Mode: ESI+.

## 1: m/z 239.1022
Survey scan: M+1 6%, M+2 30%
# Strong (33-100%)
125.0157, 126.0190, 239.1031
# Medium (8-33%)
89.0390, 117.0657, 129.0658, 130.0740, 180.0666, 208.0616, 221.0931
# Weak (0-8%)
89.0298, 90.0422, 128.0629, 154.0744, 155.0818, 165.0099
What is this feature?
The ion is C13H17ClNO+. The selected precursor is its M+1 isotope peak. RT = 306 s Energy setting: 53.

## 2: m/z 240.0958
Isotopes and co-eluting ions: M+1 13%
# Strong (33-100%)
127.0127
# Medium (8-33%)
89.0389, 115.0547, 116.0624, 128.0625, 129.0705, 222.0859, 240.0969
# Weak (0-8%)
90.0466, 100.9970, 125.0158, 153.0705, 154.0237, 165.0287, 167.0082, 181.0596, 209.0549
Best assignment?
The ion is C13H17ClNO+. The selected precursor is its M+2 isotope peak. RT = 306 s Energy setting: 53.

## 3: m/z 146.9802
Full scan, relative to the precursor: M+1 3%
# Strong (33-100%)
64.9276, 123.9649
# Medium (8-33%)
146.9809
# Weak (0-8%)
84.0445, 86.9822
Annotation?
Reads as inorganic or metal-containing ion. RT = 307 s Energy setting: 53.

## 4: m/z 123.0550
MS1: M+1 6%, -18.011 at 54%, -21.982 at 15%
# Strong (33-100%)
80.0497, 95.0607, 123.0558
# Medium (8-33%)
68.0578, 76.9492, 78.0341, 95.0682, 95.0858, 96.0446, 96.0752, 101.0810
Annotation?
The ion is C6H7N2O+. A better scan would help confirm this. RT = 316 s Energy setting: 53.

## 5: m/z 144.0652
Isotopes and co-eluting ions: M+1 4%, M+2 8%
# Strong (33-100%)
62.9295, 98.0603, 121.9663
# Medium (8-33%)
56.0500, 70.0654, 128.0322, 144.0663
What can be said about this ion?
Fragment formulas: 98.0603 C5H8NO+, 70.0654 C4H8N+, 56.0500 C3H6N+. Ion formula probably C6H10NO3+. Some main peaks are unassigned, so the spectrum may be mixed. RT = 316 s Energy setting: 53.

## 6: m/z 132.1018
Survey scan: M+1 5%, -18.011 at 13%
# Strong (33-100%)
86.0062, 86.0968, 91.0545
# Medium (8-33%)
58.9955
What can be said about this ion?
Likely formula C6H13NO2 ([M+H]+, ion C6H14NO2+). Some main peaks are unassigned, so the spectrum may be mixed. RT = 306 s Energy setting: 53.

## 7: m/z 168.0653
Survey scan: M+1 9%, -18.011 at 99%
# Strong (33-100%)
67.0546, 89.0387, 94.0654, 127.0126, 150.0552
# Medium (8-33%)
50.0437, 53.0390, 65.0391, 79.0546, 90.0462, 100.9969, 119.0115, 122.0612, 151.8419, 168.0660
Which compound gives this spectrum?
Likely Pyridoxal, Cc1ncc(CO)c(C=O)c1O (C8H9NO3, [M+H]+). Class: Pyridines and derivatives. RT = 313 s Energy setting: 53.
Structure candidates for C8H9NO3 [M+H]+, most likely first: Pyridoxal, Cc1ncc(CO)c(C=O)c1O (74%); something else (26%)

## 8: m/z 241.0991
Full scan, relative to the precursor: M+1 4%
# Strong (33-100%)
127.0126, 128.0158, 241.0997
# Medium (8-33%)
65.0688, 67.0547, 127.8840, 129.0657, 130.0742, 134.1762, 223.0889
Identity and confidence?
Precursor loses H2O to 223.0889, C6H8O6 to 65.0688. RT = 310 s Energy setting: 53.

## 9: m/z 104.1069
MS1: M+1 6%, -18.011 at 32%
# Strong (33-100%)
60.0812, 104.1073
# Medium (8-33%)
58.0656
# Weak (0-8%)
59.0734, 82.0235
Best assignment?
[M]+ of C5H14NO; a weak lead is Choline, C[N+](C)(C)CCO or something close to it. Class: Organonitrogen compounds. RT = 306 s Energy setting: 53.
Structure candidates for C5H14NO [M]+, most likely first: Choline, C[N+](C)(C)CCO (47%); something else (53%)

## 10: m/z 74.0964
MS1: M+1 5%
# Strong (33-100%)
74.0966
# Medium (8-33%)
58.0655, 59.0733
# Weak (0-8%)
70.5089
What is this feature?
The ion is C4H12N+. Class: Organonitrogen compounds. RT = 309 s Energy setting: 53.
Structure candidates, most likely first: Tetramethylammonium, C[N+](C)(C)C as [M]+ (30%); N,N-Dimethylethylamine, CCN(C)C as [M+H]+ (9%); something else (61%)

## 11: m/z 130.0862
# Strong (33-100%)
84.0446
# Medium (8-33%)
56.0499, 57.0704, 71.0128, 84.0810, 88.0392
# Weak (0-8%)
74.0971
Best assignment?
[M+H]+ of C6H11NO2; best candidate, uncertain: Pipecolic acid, O=C(O)C1CCCCN1. Class: Carboxylic acids and derivatives. The spectrum may be mixed. RT = 313 s Energy setting: 53.
Structure candidates for C6H11NO2 [M+H]+, most likely first: Pipecolic acid, O=C(O)C1CCCCN1 (63%); something else (37%)

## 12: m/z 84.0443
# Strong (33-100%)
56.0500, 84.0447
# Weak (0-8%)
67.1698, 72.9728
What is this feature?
The ion is C4H6NO+. A better scan would help confirm this. The spectrum may be mixed. RT = 313 s Energy setting: 53.

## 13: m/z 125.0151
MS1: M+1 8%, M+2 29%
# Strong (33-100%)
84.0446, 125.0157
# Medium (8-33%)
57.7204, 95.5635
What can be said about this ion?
Ion formula probably C7H6Cl+. A better scan would help confirm this. Some main peaks are unassigned, so the spectrum may be mixed. RT = 310 s Energy setting: 53.

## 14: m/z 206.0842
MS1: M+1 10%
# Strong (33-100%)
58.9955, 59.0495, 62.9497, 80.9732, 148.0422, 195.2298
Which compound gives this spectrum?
Ion formula probably C8H16NO3S+. A better scan would help confirm this. RT = 310 s Energy setting: 53.

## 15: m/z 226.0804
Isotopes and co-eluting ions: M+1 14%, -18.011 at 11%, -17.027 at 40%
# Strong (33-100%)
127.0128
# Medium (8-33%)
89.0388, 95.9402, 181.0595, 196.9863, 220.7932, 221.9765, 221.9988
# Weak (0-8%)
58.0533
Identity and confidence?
The ion is C12H15ClNO+. The selected precursor is its M+2 isotope peak. RT = 306 s Energy setting: 53.

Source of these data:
Source: Rattus norvegicus
Mass spectrometer: Thermo Q Exactive Orbitrap
Study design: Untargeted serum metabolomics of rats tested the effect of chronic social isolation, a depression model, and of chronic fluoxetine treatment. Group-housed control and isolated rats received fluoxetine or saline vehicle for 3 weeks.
This injection: time: 3 weeks treatment; health: chronic social isolation (depression model); treatment: vehicle (saline); material: serum; group: Chronic social isolation
Project: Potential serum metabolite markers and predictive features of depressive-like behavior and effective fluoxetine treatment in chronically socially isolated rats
